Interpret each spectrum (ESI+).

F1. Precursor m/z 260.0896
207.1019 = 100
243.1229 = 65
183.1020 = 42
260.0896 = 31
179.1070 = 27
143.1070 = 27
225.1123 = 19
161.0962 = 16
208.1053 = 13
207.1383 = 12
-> C12H15NNaO4+; most likely C12H15NO4 as [M+Na]+. No structure assigned. This ion alone may not settle the call. RT = 167 s.
Annotated peaks: 260.0896 = C12H15NNaO4+ precursor | 207.1019 = C12H15O3+ (NNaO lost) | 183.1020 = C10H15O3+ (C2NNaO lost) | 179.1070 = C11H15O2+ (CNNaO2 lost) | 161.0962 = C11H13O+ (CH2NNaO3 lost)

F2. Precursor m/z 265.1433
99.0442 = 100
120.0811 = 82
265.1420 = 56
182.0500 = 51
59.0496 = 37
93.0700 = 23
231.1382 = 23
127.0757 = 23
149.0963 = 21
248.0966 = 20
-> By mass alone: 149.0963 C10H13O+, 127.0757 C7H11O2+, 120.0811 C8H10N+, 99.0442 C5H7O2+, 93.0700 C7H9+, 59.0496 C3H7O+. Commonly read as 120.0811 (phenylalanine immonium), though other structures fit. RT = 167 s

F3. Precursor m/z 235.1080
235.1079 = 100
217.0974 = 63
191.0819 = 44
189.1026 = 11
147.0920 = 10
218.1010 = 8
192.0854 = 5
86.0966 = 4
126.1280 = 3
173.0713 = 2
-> Tentatively 4-(2-hydroxyethyl)-6,7-dimethyl-1H-quinoxaline-2,3-dione, Cc1cc2[nH]c(=O)c(=O)n(CCO)c2cc1C (C12H14N2O3, [M+H]+). RT = 168 s.
Annotated peaks: 235.1079 = C12H15N2O3+ precursor | 217.0974 = C12H13N2O2+ (H2O lost) | 191.0819 = C10H11N2O2+ (C2H4O lost) | 189.1026 = C11H13N2O+ (CH2O2 lost) | 147.0920 = C9H11N2+ (C3H4O3 lost)
Structure candidates for C12H14N2O3 [M+H]+, most likely first: 0.55 4-(2-hydroxyethyl)-6,7-dimethyl-1H-quinoxaline-2,3-dione, Cc1cc2[nH]c(=O)c(=O)n(CCO)c2cc1C | 0.45 not listed

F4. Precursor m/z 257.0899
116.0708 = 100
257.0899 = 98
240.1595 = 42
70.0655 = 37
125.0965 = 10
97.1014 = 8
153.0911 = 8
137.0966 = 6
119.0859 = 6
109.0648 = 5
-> C12H14N2NaO3+; most likely C12H14N2O3 as [M+Na]+. No structure assigned. A better scan would help confirm this. RT = 168 s.
Annotated peaks: 257.0899 = C12H14N2NaO3+ precursor | 153.0911 = C9H13O2+ (C3HN2NaO lost) | 137.0966 = C9H13O+ (C3HN2NaO2 lost) | 125.0965 = C8H13O+ (C4HN2NaO2 lost) | 119.0859 = C9H11+ (C3H3N2NaO3 lost) | 116.0708 = C5H10NO2+ (C7H4NNaO lost) | 109.0648 = C7H9O+ (C5H5N2NaO2 lost) | 70.0655 = C4H8N+ (C8H6NNaO3 lost)

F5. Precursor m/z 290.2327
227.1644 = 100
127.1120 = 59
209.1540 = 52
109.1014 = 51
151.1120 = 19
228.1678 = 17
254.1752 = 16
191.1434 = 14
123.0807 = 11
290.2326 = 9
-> C15H32NO4+; most likely C15H28O4 as [M+NH4]+. No structure assigned. RT = 169 s.
Annotated peaks: 290.2326 = C15H32NO4+ precursor | 227.1644 = C13H23O3+ (C2H9NO lost) | 209.1540 = C13H21O2+ (C2H11NO2 lost) | 191.1434 = C13H19O+ (C2H13NO3 lost) | 151.1120 = C10H15O+ (C5H17NO3 lost) | 127.1120 = C8H15O+ (C7H17NO3 lost) | 123.0807 = C8H11O+ (C7H21NO3 lost) | 109.1014 = C8H13+ (C7H19NO4 lost)

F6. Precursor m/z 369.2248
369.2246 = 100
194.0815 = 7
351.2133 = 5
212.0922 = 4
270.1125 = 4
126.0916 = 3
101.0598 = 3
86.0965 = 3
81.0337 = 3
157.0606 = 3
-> Mass differences fit H2O to 351.2133. Candidate ion formulas, none certain: C16H29N6O4+ (score 0.89, explains 94%). The first would be C16H28N6O4 as [M+H]+. Assuming C16H29N6O4+: fragments: 351.2133 C16H27N6O3+, 212.0922 C10H14NO4+, 194.0815 C10H12NO3+, 157.0606 C6H9N2O3+, 126.0916 C7H12NO+, 101.0598 C5H9O2+, 86.0965 C5H12N+, 81.0337 C5H5O+. RT = 169 s

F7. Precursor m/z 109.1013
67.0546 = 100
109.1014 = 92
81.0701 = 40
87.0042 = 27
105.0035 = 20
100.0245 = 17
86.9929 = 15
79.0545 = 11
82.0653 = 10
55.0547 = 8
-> C8H13+; most likely C8H14O as [M+H-H2O]+. No structure assigned. A better scan would help confirm this. RT = 170 s.
Annotated peaks: 109.1014 = C8H13+ precursor | 81.0701 = C6H9+ (C2H4 lost) | 79.0545 = C6H7+ (C2H6 lost) | 67.0546 = C5H7+ (C3H6 lost) | 55.0547 = C4H7+ (C4H6 lost)

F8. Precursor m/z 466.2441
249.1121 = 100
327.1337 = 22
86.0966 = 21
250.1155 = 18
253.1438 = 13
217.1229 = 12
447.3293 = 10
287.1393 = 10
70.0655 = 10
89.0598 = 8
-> Ion formula probably C24H36NO8+. A better scan would help confirm this. RT = 171 s.
Annotated peaks: 253.1438 = C14H21O4+ | 249.1121 = C14H17O4+ | 217.1229 = C14H17O2+ | 89.0598 = C4H9O2+

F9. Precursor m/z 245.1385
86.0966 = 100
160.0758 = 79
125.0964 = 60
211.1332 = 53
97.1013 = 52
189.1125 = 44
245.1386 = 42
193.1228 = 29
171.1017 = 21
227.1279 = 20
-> Mass differences fit H2O to 227.1279. By mass alone: 171.1017 C9H15O3+, 125.0964 C8H13O+, 97.1013 C7H13+, 86.0966 C5H12N+. Commonly read as 86.0966 (leucine or isoleucine immonium), though other structures fit. RT = 172 s

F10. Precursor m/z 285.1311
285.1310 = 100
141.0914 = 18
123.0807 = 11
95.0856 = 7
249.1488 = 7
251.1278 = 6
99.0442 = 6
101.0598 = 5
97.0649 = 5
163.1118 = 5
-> Ion formula probably C12H22NaO6+. This ion alone may not settle the call. RT = 172 s.
Annotated peaks: 285.1310 = C12H22NaO6+ precursor | 163.1118 = C11H15O+ (CH7NaO5 lost) | 141.0914 = C8H13O2+ (C4H9NaO4 lost) | 123.0807 = C8H11O+ (C4H11NaO5 lost) | 101.0598 = C5H9O2+ (C7H13NaO4 lost) | 99.0442 = C5H7O2+ (C7H15NaO4 lost) | 97.0649 = C6H9O+ (C6H13NaO5 lost) | 95.0856 = C7H11+ (C5H11NaO6 lost)

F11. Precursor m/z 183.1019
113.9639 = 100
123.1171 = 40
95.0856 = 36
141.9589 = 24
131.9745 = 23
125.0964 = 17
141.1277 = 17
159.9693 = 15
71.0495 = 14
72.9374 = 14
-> C10H15O3+; most likely C10H14O3 as [M+H]+. No structure assigned. Some main peaks are unassigned, so the spectrum may be mixed. RT = 172 s

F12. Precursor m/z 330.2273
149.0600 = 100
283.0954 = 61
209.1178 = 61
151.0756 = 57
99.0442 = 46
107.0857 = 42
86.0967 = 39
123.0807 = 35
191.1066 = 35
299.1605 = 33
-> Ion formula probably C17H32NO5+. RT = 172 s.
Annotated peaks: 151.0756 = C9H11O2+ (C8H21NO3 lost) | 149.0600 = C9H9O2+ (C8H23NO3 lost) | 123.0807 = C8H11O+ | 107.0857 = C8H11+ | 99.0442 = C5H7O2+ | 86.0967 = C5H12N+

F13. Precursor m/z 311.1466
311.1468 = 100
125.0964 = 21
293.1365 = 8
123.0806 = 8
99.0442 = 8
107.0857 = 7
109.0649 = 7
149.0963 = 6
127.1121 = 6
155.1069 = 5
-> Mass differences fit H2O to 293.1365. By mass alone: 155.1069 C9H15O2+, 149.0963 C10H13O+, 127.1121 C8H15O+, 125.0964 C8H13O+, 123.0806 C8H11O+, 109.0649 C7H9O+, 107.0857 C8H11+, 99.0442 C5H7O2+. RT = 173 s

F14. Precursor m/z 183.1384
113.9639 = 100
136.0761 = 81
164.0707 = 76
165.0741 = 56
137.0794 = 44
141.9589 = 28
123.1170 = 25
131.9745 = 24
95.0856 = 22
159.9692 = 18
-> C11H19O2+; most likely C11H18O2 as [M+H]+. No structure assigned. Some main peaks are unassigned, so the spectrum may be mixed. RT = 174 s

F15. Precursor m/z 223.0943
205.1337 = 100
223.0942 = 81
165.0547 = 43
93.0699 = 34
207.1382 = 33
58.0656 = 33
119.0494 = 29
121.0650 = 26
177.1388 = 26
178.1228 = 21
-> Composition C10H16NaO4+; not identified further. A better scan would help confirm this. RT = 176 s

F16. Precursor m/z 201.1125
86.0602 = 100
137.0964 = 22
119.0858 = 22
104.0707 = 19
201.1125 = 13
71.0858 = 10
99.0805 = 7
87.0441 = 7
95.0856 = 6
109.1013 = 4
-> C10H17O4+; most likely C10H16O4 as [M+H]+. No structure assigned. Some main peaks are unassigned, so the spectrum may be mixed. RT = 176 s

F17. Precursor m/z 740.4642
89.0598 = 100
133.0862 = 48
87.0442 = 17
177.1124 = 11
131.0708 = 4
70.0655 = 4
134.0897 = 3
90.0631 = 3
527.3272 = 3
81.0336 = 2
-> [M+NH4]+ of C32H66O17, probably HO-PEG16-OH, OCCOCCOCCOCCOCCOCCOCCOCCOCCOCCOCCOCCOCCOCCOCCOCCO. Likely class: Organooxygen compounds. RT = 176 s.
Annotated peaks: 177.1124 = C8H17O4+ (*CCOCCOCCOCCO) | 133.0862 = C6H13O3+ (*CCOCCOCCO) | 131.0708 = C6H11O3+ | 89.0598 = C4H9O2+ (*CCOCCO) | 87.0442 = C4H7O2+
Structure candidates for C32H66O17 [M+NH4]+, most likely first: 0.82 HO-PEG16-OH, OCCOCCOCCOCCOCCOCCOCCOCCOCCOCCOCCOCCOCCOCCOCCOCCO | 0.18 not listed

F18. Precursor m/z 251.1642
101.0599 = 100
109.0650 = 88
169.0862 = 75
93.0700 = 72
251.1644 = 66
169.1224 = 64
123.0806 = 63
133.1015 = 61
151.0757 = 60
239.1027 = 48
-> Candidate ion formulas, none certain: C15H23O3+ (score 0.90, explains 86%). Assuming C15H23O3+: fragments: 169.1224 C10H17O2+, 169.0862 C9H13O3+, 151.0757 C9H11O2+, 133.1015 C10H13+, 123.0806 C8H11O+, 109.0650 C7H9O+, 101.0599 C5H9O2+, 93.0700 C7H9+. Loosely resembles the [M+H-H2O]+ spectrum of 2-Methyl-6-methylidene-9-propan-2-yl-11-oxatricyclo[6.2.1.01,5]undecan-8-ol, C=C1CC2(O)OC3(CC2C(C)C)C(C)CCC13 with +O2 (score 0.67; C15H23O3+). RT = 177 s

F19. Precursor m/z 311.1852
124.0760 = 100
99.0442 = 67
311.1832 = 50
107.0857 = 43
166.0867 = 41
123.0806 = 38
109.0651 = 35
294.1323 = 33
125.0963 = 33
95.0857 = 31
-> Ion formula probably C17H27O5+. This spectrum alone may not be enough to confirm it. RT = 177 s.
Annotated peaks: 311.1832 = C17H27O5+ precursor | 125.0963 = C8H13O+ (C9H14O4 lost) | 123.0806 = C8H11O+ (C9H16O4 lost) | 109.0651 = C7H9O+ | 107.0857 = C8H11+ | 99.0442 = C5H7O2+ | 95.0857 = C7H11+

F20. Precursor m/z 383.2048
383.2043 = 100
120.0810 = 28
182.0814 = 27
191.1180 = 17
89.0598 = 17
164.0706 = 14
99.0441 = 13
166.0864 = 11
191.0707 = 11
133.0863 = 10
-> By mass alone: 133.0863 C6H13O3+, 120.0810 C8H10N+, 99.0441 C5H7O2+, 89.0598 C4H9O2+. Commonly read as 133.0863 (polyethylene glycol unit), 120.0810 (phenylalanine immonium), 89.0598 (polyethylene glycol unit), though other structures fit. RT = 177 s

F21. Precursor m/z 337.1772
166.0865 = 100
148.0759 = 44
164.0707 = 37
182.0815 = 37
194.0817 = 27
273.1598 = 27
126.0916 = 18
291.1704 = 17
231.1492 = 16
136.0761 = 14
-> C17H25N2O5+; most likely C17H24N2O5 as [M+H]+. No structure assigned. RT = 178 s.
Annotated peaks: 291.1704 = C16H23N2O3+ (CH2O2 lost) | 273.1598 = C16H21N2O2+ (CH2O2 + H2O lost) | 231.1492 = C14H19N2O+ (C3H6O4 lost) | 194.0817 = C10H12NO3+ (C7H13NO2 lost) | 182.0815 = C9H12NO3+ (C8H13NO2 lost) | 166.0865 = C9H12NO2+ (C8H13NO3 lost) | 164.0707 = C9H10NO2+ (C8H15NO3 lost) | 148.0759 = C9H10NO+ (C8H15NO4 lost) | 136.0761 = C8H10NO+ | 126.0916 = C7H12NO+

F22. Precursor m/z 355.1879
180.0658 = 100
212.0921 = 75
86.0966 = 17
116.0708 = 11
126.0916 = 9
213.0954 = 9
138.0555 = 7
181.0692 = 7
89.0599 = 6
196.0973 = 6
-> By mass alone: 138.0555 C7H8NO2+, 126.0916 C7H12NO+, 116.0708 C5H10NO2+, 89.0599 C4H9O2+, 86.0966 C5H12N+. Commonly read as 86.0966 (leucine or isoleucine immonium), though other structures fit. RT = 179 s

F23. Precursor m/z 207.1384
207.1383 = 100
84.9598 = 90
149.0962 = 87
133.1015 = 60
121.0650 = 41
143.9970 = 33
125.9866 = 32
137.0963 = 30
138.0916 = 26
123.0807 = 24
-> Composition C13H19O2+; not identified further. RT = 179 s.
Annotated peaks: 207.1383 = C13H19O2+ precursor | 149.0962 = C10H13O+ (C3H6O lost) | 137.0963 = C9H13O+ (C4H6O lost) | 133.1015 = C10H13+ (C3H6O2 lost) | 123.0807 = C8H11O+ (C5H8O lost) | 121.0650 = C8H9O+ (C5H10O lost)

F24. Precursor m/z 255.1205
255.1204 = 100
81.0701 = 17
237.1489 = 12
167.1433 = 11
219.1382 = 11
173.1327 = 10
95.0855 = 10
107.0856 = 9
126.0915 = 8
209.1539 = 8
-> C11H20NaO5+; most likely C11H20O5 as [M+Na]+. No structure assigned. RT = 179 s.
Annotated peaks: 255.1204 = C11H20NaO5+ precursor | 107.0856 = C8H11+ (C3H9NaO5 lost) | 95.0855 = C7H11+ (C4H9NaO5 lost) | 81.0701 = C6H9+ (C5H11NaO5 lost)

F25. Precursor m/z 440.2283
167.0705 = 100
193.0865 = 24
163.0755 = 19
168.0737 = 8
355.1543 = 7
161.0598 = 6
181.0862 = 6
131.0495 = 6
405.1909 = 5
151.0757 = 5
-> Tentatively 5,5'-Dimethoxysecoisolariciresinol, COc1cc(CC(CO)C(CO)Cc2cc(OC)c(O)c(OC)c2)cc(OC)c1O (C22H30O8, [M+NH4]+). Likely class: Dibenzylbutane lignans. RT = 180 s.
Annotated peaks: 405.1909 = C22H29O7+ (H2O + NH3 lost) | 355.1543 = C21H23O5+ (CH11NO3 lost) | 193.0865 = C11H13O3+ | 181.0862 = C10H13O3+ | 167.0705 = C9H11O3+ | 163.0755 = C10H11O2+ | 161.0598 = C10H9O2+ | 151.0757 = C9H11O2+ | 131.0495 = C9H7O+
Structure candidates for C22H30O8 [M+NH4]+, most likely first: 0.53 5,5'-Dimethoxysecoisolariciresinol, COc1cc(CC(CO)C(CO)Cc2cc(OC)c(O)c(OC)c2)cc(OC)c1O | 0.47 not listed

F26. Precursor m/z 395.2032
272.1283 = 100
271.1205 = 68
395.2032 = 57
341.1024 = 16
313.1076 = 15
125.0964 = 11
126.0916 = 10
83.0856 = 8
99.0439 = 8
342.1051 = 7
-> Ion formula probably C19H32NaO7+. This ion alone may not settle the call. Some main peaks are unassigned, so the spectrum may be mixed. RT = 181 s

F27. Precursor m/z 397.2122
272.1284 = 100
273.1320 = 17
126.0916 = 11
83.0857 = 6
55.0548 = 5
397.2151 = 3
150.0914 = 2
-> Ion formula probably C23H29N2O4+. RT = 182 s.
Annotated peaks: 397.2151 = C23H29N2O4+ precursor | 272.1284 = C16H18NO3+ (C7H11NO lost) | 126.0916 = C7H12NO+ | 83.0857 = C6H11+ | 55.0548 = C4H7+

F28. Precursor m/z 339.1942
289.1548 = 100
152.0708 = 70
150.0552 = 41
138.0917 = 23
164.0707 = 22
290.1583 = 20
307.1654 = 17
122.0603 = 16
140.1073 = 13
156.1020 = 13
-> By mass alone: 140.1073 C8H14NO+, 138.0917 C8H12NO+, 122.0603 C7H8NO+. RT = 182 s

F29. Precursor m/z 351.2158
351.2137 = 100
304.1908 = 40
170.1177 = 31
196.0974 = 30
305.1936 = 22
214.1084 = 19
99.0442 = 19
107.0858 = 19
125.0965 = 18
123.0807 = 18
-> By mass alone: 170.1177 C9H16NO2+, 125.0965 C8H13O+, 123.0807 C8H11O+, 107.0858 C8H11+, 99.0442 C5H7O2+. RT = 184 s

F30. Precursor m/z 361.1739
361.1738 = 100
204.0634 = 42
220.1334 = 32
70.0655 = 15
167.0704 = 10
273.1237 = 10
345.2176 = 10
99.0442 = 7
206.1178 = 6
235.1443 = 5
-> By mass alone: 99.0442 C5H7O2+, 70.0655 C4H8N+. Commonly read as 70.0655 (proline immonium), though other structures fit. RT = 184 s

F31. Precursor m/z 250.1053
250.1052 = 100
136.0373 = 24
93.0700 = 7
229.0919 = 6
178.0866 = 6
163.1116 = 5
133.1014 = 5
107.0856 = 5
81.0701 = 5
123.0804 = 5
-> C11H17NNaO4+; most likely C11H17NO4 as [M+Na]+. No structure assigned. Likely class: Carboxylic acids and derivatives. This ion alone may not settle the call. RT = 185 s.
Annotated peaks: 250.1052 = C11H17NNaO4+ precursor | 178.0866 = C10H12NO2+ (CH5NaO2 lost) | 163.1116 = C11H15O+ (H2NNaO3 lost) | 136.0373 = C5H7NNaO2+ (C6H10O2 lost) | 133.1014 = C10H13+ (CH4NNaO4 lost) | 123.0804 = C8H11O+ (C3H6NNaO3 lost) | 107.0856 = C8H11+ (C3H6NNaO4 lost) | 93.0700 = C7H9+ (C4H8NNaO4 lost) | 81.0701 = C6H9+ (C5H8NNaO4 lost)

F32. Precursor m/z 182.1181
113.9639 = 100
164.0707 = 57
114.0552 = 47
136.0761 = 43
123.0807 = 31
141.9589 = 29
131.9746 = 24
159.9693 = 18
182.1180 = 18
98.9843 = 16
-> Ion formula probably C10H16NO2+. A better scan would help confirm this. Some main peaks are unassigned, so the spectrum may be mixed. RT = 185 s

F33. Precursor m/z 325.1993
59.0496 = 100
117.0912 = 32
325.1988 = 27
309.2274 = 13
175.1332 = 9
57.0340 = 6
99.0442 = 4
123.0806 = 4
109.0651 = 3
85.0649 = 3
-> By mass alone: 117.0912 C6H13O2+, 59.0496 C3H7O+, 57.0340 C3H5O+. RT = 186 s

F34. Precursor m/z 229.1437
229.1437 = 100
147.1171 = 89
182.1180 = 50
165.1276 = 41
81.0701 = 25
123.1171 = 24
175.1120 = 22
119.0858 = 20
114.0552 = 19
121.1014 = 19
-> A weak lead: FA 12:2;O2, C12H20O4, [M+H]+. RT = 187 s.
Annotated peaks: 229.1437 = C12H21O4+ precursor | 175.1120 = C12H15O+ (3 H2O lost) | 165.1276 = C11H17O+ (CH2O2 + H2O lost) | 147.1171 = C11H15+ (CH6O4 lost) | 123.1171 = C9H15+ (C3H6O4 lost) | 121.1014 = C9H13+ (C3H8O4 lost) | 119.0858 = C9H11+ (C3H10O4 lost) | 81.0701 = C6H9+ (C6H12O4 lost)

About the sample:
Species: Homo sapiens
MS platform: Q Exactive
Study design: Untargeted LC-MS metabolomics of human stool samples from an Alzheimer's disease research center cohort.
Sample metadata: material: stool
Dataset: U19 Stanford ADRC Samples
MassIVE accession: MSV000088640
